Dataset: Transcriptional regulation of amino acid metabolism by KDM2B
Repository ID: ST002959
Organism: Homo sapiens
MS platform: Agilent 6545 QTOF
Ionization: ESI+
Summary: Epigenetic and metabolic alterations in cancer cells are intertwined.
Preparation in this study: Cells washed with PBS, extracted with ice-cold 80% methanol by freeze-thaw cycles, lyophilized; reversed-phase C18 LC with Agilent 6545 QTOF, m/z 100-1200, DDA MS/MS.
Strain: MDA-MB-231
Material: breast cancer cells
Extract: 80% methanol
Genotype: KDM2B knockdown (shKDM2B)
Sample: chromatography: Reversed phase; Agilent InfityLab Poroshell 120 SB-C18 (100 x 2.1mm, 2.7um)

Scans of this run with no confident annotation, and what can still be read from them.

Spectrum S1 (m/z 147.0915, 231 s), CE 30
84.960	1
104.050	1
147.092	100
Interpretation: [M+H]+ of C9H10N2; best candidate, uncertain: 2-Phenyl-2-imidazoline, c1ccc(C2=NCCN2)cc1. A better scan would help confirm this. Confidence 0.63.
Possible structures for C9H10N2 [M+H]+ (probability): 2-Phenyl-2-imidazoline, c1ccc(C2=NCCN2)cc1: 0.63 | aziridin-1-yl(phenyl)methanimine, N=C(c1ccccc1)N1CC1: 0.03 | none of these: 0.34

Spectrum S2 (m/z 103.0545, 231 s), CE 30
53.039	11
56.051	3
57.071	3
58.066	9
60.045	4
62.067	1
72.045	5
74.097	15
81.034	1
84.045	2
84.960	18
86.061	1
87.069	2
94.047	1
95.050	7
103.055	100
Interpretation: No formula scored well. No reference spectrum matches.

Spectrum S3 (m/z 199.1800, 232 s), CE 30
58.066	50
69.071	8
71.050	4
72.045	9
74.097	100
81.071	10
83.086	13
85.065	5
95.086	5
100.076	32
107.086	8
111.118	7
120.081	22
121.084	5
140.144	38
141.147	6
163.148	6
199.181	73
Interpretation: Assigned ions: 140.144 C9H18N+, 74.097 C4H12N+, 58.066 C3H8N+. Tentative composition C11H23N2O+. Confidence 0.82.

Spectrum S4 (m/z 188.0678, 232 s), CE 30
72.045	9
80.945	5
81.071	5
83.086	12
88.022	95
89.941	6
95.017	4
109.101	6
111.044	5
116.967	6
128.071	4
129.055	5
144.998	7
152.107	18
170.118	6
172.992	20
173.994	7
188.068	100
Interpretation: The ion is C9H11NNaO2+. This ion alone may not settle the call.

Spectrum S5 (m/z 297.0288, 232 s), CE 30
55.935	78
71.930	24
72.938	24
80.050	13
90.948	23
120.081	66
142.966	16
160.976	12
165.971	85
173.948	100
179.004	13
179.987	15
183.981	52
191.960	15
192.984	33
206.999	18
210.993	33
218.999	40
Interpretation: Reads as inorganic or metal-containing ion. Confidence 0.80.

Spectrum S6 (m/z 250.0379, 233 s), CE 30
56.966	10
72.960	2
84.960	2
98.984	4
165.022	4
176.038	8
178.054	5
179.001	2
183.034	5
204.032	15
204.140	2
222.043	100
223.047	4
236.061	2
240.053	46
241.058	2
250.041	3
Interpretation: Reads as calcium adduct ion (CaC10H12NO4+). Confidence 0.94.

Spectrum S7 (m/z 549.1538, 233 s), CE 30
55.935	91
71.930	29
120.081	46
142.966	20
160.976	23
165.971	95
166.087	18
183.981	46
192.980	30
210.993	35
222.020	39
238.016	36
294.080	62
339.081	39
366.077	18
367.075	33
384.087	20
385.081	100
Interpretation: By mass alone: 166.087 C9H12NO2+, 120.081 C8H10N+. No formula scored well. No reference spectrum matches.

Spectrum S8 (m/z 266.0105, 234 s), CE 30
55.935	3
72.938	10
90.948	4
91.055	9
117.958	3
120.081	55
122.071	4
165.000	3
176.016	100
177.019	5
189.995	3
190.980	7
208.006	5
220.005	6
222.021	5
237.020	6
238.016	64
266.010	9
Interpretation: Reads as iron adduct ion (FeC10H12NO4+). Confidence 0.74.

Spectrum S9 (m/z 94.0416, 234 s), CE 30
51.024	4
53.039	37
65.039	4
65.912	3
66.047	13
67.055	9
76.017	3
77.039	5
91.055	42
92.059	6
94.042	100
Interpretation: Mass differences fit CO to 66.047. By mass alone: 77.039 C6H5+. No formula scored well. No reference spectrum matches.

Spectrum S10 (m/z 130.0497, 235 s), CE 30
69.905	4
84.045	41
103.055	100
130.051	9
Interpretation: Mass differences fit CH2O2 to 84.045. Likely formula C5H7NO3 ([M+H]+, ion C5H8NO3+). Much of the strong signal is not assigned to this ion.

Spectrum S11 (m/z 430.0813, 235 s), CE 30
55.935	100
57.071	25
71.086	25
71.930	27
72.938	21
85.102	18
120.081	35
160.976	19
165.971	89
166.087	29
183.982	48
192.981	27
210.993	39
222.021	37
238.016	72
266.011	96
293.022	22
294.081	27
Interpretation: Reads as iron adduct ion (FeC16H25N3O5Cl+). Confidence 0.75.

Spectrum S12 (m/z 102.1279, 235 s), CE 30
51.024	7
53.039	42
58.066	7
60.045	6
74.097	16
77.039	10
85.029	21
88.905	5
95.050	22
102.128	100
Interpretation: Mass differences fit C2H4 to 74.097. Tentative composition C6H16N+.

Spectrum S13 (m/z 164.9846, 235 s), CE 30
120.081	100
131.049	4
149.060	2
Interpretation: Reads as inorganic or metal-containing ion. A better scan would help confirm this. Confidence 0.76.

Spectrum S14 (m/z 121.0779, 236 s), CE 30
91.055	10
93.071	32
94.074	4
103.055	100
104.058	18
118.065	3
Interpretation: By mass alone: 93.071 C7H9+, 91.055 C7H7+. No formula scored well. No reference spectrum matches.

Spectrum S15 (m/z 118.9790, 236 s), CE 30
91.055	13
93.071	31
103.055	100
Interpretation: Reads as inorganic or metal-containing ion. A better scan would help confirm this. Confidence 0.78.

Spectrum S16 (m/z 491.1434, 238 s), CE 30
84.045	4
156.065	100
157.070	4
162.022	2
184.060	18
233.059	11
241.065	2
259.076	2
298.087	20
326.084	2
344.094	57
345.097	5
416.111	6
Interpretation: Main product ions: 298.087 C12H16N3O4S+, 184.060 C8H10NO4+. Tentative composition C18H27N4O10S+. Confidence 0.50.

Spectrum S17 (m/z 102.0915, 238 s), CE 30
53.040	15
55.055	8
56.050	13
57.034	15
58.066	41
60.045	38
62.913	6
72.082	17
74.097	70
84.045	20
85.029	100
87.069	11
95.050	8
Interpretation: Mass differences fit CO to 74.097, CH2O to 72.082, C3H6 to 60.045, C2H7N to 57.034. Assigned ions: 74.097 C4H12N+, 72.082 C4H10N+, 60.045 C2H6NO+, 58.066 C3H8N+. The ion is C5H12NO+. Confidence 0.93.

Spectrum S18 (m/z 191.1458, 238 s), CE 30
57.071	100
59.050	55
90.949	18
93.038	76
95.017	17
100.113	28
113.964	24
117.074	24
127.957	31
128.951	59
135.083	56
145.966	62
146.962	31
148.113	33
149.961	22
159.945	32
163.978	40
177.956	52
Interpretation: Mass differences fit C4H8 to 135.083. No formula scored well. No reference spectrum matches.

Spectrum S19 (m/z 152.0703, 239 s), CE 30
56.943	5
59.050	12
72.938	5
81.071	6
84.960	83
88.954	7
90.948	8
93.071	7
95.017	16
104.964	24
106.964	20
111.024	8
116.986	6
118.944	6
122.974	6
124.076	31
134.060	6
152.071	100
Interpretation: Mass differences fit CO to 124.076. Likely formula C8H9NO2 ([M+H]+, ion C8H10NO2+). Much of the strong signal is not assigned to this ion.

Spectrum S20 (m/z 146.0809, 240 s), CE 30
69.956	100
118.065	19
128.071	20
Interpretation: Mass differences fit H2O to 128.071. Likely formula C6H11NO3 ([M+H]+, ion C6H12NO3+). Much of the strong signal is not assigned to this ion.

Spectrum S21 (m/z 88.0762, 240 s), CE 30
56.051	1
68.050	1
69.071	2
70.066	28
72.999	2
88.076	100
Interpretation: Mass differences fit H2O to 70.066. The ion is C4H10NO+. Confidence 0.92.
Possible structures (probability): Diethanolamine, OCCNCCO as [M+H-H2O]+: 0.28 | 1,2-dimethylaziridin-2-ol, CN1CC1(C)O as [M+H]+: 0.05 | 2-(1-Aziridinyl)ethanol, OCCN1CC1 as [M+H]+: 0.04 | none of these: 0.63

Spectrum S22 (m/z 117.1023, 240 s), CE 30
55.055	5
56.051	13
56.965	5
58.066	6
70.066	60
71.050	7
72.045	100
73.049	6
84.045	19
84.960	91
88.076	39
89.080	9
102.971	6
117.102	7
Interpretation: Mass differences fit C2H7N to 72.045. Likely formula C5H12N2O ([M+H]+, ion C5H13N2O+). Confidence 0.89. The spectrum may be mixed.
Possible structures for C5H12N2O [M+H]+ (probability): Tetramethylurea, CN(C)C(=O)N(C)C: 0.39 | none of these: 0.61

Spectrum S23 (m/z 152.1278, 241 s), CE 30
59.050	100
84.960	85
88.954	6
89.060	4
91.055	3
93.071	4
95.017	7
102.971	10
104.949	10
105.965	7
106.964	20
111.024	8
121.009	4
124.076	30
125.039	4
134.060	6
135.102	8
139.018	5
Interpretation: Tentative composition C6H18NO3+. The call may need more than this one scan.

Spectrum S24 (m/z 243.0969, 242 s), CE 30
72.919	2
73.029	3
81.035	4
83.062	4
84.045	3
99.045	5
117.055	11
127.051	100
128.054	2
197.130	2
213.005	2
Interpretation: Likely Thymidine, Cc1cn(C2CC(O)C(CO)O2)c(=O)[nH]c1=O (C10H14N2O5, [M+H]+). Confidence 0.84.
Possible structures for C10H14N2O5 [M+H]+ (probability): Thymidine, Cc1cn(C2CC(O)C(CO)O2)c(=O)[nH]c1=O: 0.84 | CC=C1C(=O)NC(=O)N1C1CC(O)C(CO)O1: 0.04 | none of these: 0.12

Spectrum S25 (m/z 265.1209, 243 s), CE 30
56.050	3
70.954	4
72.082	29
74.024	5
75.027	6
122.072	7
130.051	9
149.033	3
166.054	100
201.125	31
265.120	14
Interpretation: Main product ions: 201.125 C9H17N2O3+, 166.054 C5H12NO3S+. Tentatively CC(C)C(N)C(=O)NC(CC[S+](C)[O-])C(=O)O or a related isomer (C10H20N2O4S, [M+H]+). Class: Carboxylic acids and derivatives. Confidence 0.51.
Possible structures for C10H20N2O4S [M+H]+ (probability): CC(C)C(N)C(=O)NC(CC[S+](C)[O-])C(=O)O: 0.51 | none of these: 0.49
